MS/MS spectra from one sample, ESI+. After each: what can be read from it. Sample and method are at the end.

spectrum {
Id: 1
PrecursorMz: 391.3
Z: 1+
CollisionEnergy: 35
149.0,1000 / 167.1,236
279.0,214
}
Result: Likely siloxane background ion. A better scan would help confirm this. It comes off at 50.2 min.

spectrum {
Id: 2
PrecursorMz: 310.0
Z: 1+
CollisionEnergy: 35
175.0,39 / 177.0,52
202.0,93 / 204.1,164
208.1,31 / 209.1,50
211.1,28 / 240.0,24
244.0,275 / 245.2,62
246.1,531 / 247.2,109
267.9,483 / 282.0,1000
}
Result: Likely inorganic or metal-containing ion. A better scan would help confirm this. It comes off at 55.1 min.

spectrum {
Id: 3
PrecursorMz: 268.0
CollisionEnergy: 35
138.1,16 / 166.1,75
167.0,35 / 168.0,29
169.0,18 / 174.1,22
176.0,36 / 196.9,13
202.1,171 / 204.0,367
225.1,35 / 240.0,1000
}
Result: Likely inorganic or metal-containing ion. A better scan would help confirm this. It comes off at 55.5 min.

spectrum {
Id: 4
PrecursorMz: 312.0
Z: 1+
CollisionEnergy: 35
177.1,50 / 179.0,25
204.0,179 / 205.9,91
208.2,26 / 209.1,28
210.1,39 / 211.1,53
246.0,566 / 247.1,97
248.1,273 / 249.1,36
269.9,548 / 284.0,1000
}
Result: Likely inorganic or metal-containing ion. A better scan would help confirm this. It comes off at 55.5 min.

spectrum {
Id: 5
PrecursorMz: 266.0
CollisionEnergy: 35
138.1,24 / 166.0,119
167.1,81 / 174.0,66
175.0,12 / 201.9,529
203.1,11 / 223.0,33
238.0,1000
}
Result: Likely inorganic or metal-containing ion. A better scan would help confirm this. It comes off at 55.5 min.

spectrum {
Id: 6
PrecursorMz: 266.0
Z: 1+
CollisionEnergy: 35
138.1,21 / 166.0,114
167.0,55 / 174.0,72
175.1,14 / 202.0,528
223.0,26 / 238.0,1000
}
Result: Likely inorganic or metal-containing ion. A better scan would help confirm this. It comes off at 56.2 min.

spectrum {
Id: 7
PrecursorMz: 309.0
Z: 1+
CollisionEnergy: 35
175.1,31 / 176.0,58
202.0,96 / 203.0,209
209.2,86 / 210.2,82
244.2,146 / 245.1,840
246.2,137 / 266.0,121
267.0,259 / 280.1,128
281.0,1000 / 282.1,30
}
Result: Likely inorganic or metal-containing ion. A better scan would help confirm this. It comes off at 56.2 min.

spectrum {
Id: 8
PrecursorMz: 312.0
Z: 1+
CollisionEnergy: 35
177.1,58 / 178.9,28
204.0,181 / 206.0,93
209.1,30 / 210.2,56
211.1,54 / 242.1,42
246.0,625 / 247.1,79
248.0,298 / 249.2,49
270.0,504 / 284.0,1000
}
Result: Likely inorganic or metal-containing ion. A better scan would help confirm this. It comes off at 56.2 min.

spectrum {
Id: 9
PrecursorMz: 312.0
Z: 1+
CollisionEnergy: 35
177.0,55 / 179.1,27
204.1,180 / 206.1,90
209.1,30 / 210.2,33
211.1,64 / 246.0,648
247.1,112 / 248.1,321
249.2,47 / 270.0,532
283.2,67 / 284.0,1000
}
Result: Likely inorganic or metal-containing ion. A better scan would help confirm this. It comes off at 56.7 min.

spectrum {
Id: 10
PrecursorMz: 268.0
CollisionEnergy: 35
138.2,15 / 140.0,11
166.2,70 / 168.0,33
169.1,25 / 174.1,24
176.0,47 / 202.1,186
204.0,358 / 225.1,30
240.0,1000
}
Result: Likely inorganic or metal-containing ion. A better scan would help confirm this. It comes off at 56.8 min.

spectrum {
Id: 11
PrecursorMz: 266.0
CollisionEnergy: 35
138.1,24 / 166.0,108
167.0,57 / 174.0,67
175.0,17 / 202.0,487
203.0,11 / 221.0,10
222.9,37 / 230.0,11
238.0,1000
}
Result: Likely inorganic or metal-containing ion. A better scan would help confirm this. It comes off at 56.8 min.

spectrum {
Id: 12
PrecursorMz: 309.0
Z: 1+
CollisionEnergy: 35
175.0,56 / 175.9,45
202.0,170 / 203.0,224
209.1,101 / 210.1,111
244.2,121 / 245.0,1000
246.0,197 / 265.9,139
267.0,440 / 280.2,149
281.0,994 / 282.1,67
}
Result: Likely siloxane background ion. A better scan would help confirm this. It comes off at 56.9 min.

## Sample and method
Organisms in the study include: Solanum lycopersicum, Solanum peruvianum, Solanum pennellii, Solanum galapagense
Mass spectrometer: LTQ-FT (Thermo Fisher Scientific)
This injection: cultivar: LA0372; tissue: fruit; organism: Solanum peruvianum
Study: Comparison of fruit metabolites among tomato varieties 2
